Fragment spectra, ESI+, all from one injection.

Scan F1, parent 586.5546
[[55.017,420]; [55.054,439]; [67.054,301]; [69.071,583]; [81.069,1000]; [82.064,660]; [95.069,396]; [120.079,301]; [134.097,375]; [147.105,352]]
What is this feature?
Best ion formula, uncertain: C39H72NO2+. This scan alone may not settle the call. RT = 799 s.
Peak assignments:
- m/z 81.069 C6H9+
- m/z 67.054 C5H7+
- m/z 55.054 C4H7+
- m/z 55.017 C3H3O+

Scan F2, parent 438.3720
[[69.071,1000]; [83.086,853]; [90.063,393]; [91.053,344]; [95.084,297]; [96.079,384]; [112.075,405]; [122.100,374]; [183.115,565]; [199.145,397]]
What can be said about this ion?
Best ion formula, uncertain: C30H48NO+. This scan alone may not settle the call. RT = 811 s.
Peak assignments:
- m/z 183.115 C14H15+
- m/z 112.075 C6H10NO+
- m/z 91.053 C7H7+
- m/z 83.086 C6H11+
- m/z 69.071 C5H9+

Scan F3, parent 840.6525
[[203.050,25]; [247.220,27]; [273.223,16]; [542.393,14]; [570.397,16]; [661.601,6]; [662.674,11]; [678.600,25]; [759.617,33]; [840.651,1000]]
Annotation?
Best ion formula, uncertain: C46H91NNaO10+. RT = 801 s

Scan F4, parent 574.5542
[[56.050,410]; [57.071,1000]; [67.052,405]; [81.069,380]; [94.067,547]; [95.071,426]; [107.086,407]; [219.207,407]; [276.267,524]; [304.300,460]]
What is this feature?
By mass alone: 81.069 C6H9+, 56.050 C3H6N+. RT = 808 s

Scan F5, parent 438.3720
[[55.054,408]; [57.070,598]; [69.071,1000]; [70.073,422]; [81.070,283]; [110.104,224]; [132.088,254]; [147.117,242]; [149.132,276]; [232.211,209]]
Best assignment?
Best ion formula, uncertain: C30H48NO+. This scan alone may not settle the call. RT = 808 s

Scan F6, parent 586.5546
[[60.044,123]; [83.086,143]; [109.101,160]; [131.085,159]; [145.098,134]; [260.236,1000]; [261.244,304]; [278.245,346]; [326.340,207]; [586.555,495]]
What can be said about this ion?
Best ion formula, uncertain: C39H72NO2+. RT = 800 s.
Peak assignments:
- m/z 586.555 C39H72NO2+ precursor
- m/z 326.340 C21H44NO+
- m/z 261.244 C18H31N+•
- m/z 260.236 C18H30N+
- m/z 131.085 C10H11+
- m/z 109.101 C8H13+
- m/z 83.086 C6H11+
- m/z 60.044 C2H6NO+

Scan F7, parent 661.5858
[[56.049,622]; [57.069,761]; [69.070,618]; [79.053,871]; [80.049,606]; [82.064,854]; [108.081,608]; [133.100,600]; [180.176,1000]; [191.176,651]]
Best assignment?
By mass alone: 133.100 C10H13+, 108.081 C7H10N+, 82.064 C5H8N+, 80.049 C5H6N+, 79.053 C6H7+, 69.070 C5H9+, 57.069 C4H9+, 56.049 C3H6N+. RT = 804 s

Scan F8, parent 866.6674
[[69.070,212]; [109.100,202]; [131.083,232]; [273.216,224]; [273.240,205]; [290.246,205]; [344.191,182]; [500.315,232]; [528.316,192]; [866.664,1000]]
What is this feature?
By mass alone: 109.100 C8H13+, 69.070 C5H9+. RT = 802 s

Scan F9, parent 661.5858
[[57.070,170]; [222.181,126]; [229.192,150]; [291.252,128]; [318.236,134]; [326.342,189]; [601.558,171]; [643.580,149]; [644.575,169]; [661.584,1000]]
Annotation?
By mass alone: 57.070 C4H9+. RT = 804 s

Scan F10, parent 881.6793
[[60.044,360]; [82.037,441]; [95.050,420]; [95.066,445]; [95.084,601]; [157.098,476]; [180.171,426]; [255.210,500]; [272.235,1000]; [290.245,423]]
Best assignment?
By mass alone: 95.050 C6H7O+, 60.044 C2H6NO+. RT = 810 s

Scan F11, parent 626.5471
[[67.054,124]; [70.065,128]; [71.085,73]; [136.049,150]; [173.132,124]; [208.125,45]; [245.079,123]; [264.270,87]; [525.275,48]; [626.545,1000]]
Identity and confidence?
By mass alone: 173.132 C13H17+, 71.085 C5H11+, 70.065 C4H8N+, 67.054 C5H7+. RT = 801 s

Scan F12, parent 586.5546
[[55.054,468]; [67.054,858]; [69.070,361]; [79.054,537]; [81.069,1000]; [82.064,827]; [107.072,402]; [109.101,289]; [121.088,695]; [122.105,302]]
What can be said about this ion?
Best ion formula, uncertain: C39H72NO2+. This scan alone may not settle the call. RT = 802 s.
Peak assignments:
- m/z 109.101 C8H13+
- m/z 81.069 C6H9+
- m/z 79.054 C6H7+
- m/z 69.070 C5H9+
- m/z 67.054 C5H7+
- m/z 55.054 C4H7+

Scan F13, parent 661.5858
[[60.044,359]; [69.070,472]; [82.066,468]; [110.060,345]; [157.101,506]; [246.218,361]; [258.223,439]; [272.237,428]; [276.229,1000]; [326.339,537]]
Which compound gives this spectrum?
By mass alone: 157.101 C12H13+, 110.060 C6H8NO+, 69.070 C5H9+, 60.044 C2H6NO+. RT = 804 s

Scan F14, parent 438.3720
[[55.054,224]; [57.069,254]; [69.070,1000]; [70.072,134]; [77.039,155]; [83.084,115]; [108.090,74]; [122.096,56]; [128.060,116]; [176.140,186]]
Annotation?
Best ion formula, uncertain: C30H48NO+. This scan alone may not settle the call. RT = 808 s.
Peak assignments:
- m/z 122.096 C8H12N+
- m/z 83.084 C6H11+
- m/z 69.070 C5H9+
- m/z 57.069 C4H9+
- m/z 55.054 C4H7+

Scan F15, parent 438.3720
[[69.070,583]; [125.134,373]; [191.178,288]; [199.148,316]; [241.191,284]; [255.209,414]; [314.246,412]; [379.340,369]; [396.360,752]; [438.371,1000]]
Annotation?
Best ion formula, uncertain: C30H48NO+. This scan alone may not settle the call. RT = 813 s.
Peak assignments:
- m/z 438.371 C30H48NO+ precursor
- m/z 396.360 C28H46N+
- m/z 314.246 C21H32NO+
- m/z 255.209 C19H27+
- m/z 199.148 C15H19+
- m/z 191.178 C14H23+
- m/z 69.070 C5H9+

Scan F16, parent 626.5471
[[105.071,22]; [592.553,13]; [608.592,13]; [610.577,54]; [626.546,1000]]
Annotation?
Likely inorganic or metal-containing ion. RT = 806 s

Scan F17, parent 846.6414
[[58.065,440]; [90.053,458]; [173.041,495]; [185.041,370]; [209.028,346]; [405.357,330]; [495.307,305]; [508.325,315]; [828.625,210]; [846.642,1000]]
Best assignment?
Precursor loses H2O to 828.625. By mass alone: 58.065 C3H8N+. RT = 811 s

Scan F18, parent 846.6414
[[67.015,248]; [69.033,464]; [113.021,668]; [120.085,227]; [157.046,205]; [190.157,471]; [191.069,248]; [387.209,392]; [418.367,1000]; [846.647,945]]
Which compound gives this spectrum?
By mass alone: 69.033 C4H5O+. RT = 806 s

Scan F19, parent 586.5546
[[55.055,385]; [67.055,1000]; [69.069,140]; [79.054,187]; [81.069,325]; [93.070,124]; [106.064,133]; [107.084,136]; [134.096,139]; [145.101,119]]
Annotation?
Best ion formula, uncertain: C39H72NO2+. This scan alone may not settle the call. RT = 800 s.
Possible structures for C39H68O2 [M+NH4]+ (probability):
- CCCCCCCCCCCC(=O)OC1CCC2(C)C(=CCC3C2CCC2(C)C(C(C)CCCC(C)C)CCC32)C1 18%
- CCCCCCCCCC(=O)OC1CCC2(C)C(=CCC3C2CCC2(C)C(C(C)CCC(CC)C(C)C)CCC32)C1 12%
- CCCCCCCCCCC(=O)OC1CCC2(C)C(=CCC3C2CCC2(C)C(C(C)CCC(C)C(C)C)CCC32)C1 11%
- CCCCCCCCCCCC(=O)OC1CCC2(C)C(=CCC3C2CCC2(C)C(CCCCCCCC)CCC32)C1 6%
- none of these 53%
Peak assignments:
- m/z 145.101 C11H13+
- m/z 93.070 C7H9+
- m/z 81.069 C6H9+
- m/z 79.054 C6H7+
- m/z 69.069 C5H9+
- m/z 67.055 C5H7+
- m/z 55.055 C4H7+

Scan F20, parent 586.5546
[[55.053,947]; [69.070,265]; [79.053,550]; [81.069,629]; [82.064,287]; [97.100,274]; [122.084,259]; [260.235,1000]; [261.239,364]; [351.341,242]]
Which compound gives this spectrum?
Best ion formula, uncertain: C39H72NO2+. RT = 803 s.
Peak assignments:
- m/z 260.235 C18H30N+
- m/z 97.100 C7H13+
- m/z 81.069 C6H9+
- m/z 79.053 C6H7+
- m/z 69.070 C5H9+
- m/z 55.053 C4H7+

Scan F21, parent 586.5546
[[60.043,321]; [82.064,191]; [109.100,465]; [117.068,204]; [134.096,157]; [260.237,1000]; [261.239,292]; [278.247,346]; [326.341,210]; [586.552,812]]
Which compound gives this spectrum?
Best ion formula, uncertain: C39H72NO2+. This scan alone may not settle the call. RT = 802 s

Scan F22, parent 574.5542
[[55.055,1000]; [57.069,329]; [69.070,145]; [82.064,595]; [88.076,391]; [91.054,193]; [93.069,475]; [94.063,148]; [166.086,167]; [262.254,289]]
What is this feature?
Tentatively the lipid Cer 38:2;O2 (C38H73NO3, [M+H-H2O]+). RT = 808 s.
Peak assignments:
- m/z 166.086 C9H12NO2+
- m/z 93.069 C7H9+
- m/z 91.054 C7H7+
- m/z 88.076 C4H10NO+
- m/z 69.070 C5H9+
- m/z 57.069 C4H9+
- m/z 55.055 C4H7+

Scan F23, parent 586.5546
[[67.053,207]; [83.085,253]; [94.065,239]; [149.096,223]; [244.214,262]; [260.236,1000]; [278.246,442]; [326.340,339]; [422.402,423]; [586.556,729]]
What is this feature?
Best ion formula, uncertain: C39H72NO2+. This scan alone may not settle the call. RT = 803 s.
Peak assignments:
- m/z 586.556 C39H72NO2+ precursor
- m/z 326.340 C21H44NO+
- m/z 278.246 C18H32NO+
- m/z 260.236 C18H30N+
- m/z 149.096 C10H13O+
- m/z 83.085 C6H11+

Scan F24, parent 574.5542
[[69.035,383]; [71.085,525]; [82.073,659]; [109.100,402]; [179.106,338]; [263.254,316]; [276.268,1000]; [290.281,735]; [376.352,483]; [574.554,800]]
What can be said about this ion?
By mass alone: 109.100 C8H13+, 71.085 C5H11+. RT = 808 s

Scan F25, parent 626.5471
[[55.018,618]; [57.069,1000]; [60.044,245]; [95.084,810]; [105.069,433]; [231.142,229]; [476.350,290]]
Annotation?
By mass alone: 105.069 C8H9+, 60.044 C2H6NO+, 57.069 C4H9+, 55.018 C3H3O+. RT = 804 s

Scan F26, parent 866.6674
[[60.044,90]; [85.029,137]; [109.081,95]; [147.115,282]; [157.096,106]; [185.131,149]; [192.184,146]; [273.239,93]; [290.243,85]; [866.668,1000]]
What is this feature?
By mass alone: 147.115 C11H15+, 60.044 C2H6NO+. RT = 807 s

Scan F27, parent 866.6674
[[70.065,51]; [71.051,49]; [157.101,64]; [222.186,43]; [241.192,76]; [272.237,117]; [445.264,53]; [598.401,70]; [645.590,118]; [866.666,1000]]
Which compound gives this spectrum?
By mass alone: 157.101 C12H13+, 70.065 C4H8N+. RT = 802 s

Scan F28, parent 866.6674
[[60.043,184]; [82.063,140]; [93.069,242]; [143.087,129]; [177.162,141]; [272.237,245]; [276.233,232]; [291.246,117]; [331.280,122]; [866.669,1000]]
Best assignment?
By mass alone: 93.069 C7H9+. RT = 811 s

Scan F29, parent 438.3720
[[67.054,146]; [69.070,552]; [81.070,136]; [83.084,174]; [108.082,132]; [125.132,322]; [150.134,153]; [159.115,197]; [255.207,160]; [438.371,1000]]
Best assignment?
Best ion formula, uncertain: C30H48NO+. This scan alone may not settle the call. RT = 811 s.
Peak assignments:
- m/z 438.371 C30H48NO+ precursor
- m/z 125.132 C9H17+
- m/z 81.070 C6H9+
- m/z 69.070 C5H9+
- m/z 67.054 C5H7+

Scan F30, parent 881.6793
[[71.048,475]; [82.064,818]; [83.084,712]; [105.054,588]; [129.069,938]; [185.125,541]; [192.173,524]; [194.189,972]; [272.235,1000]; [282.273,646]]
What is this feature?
By mass alone: 129.069 C10H9+, 105.054 C4H9O3+. RT = 812 s

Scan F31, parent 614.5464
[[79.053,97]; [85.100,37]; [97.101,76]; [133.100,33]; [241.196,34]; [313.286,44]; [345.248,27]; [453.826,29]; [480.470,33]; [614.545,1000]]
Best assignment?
By mass alone: 97.101 C7H13+, 85.100 C6H13+, 79.053 C6H7+. RT = 805 s

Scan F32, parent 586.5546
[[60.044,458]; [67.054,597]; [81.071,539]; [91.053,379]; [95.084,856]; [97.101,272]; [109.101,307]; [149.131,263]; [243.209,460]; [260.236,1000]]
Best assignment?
Best ion formula, uncertain: C39H72NO2+. This scan alone may not settle the call. RT = 802 s.
Peak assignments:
- m/z 260.236 C18H30N+
- m/z 243.209 C18H27+
- m/z 149.131 C11H17+
- m/z 109.101 C8H13+
- m/z 97.101 C7H13+
- m/z 67.054 C5H7+

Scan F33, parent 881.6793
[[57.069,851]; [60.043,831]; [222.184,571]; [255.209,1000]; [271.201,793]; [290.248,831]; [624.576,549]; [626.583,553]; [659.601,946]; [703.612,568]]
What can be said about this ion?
By mass alone: 57.069 C4H9+. RT = 812 s

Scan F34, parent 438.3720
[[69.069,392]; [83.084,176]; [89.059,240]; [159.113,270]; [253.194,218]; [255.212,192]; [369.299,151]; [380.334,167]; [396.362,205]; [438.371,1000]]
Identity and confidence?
Best ion formula, uncertain: C30H48NO+. This scan alone may not settle the call. RT = 808 s

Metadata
Sample origin: Tunicata
Instrument: 6545 Q-TOF LC/MS
Study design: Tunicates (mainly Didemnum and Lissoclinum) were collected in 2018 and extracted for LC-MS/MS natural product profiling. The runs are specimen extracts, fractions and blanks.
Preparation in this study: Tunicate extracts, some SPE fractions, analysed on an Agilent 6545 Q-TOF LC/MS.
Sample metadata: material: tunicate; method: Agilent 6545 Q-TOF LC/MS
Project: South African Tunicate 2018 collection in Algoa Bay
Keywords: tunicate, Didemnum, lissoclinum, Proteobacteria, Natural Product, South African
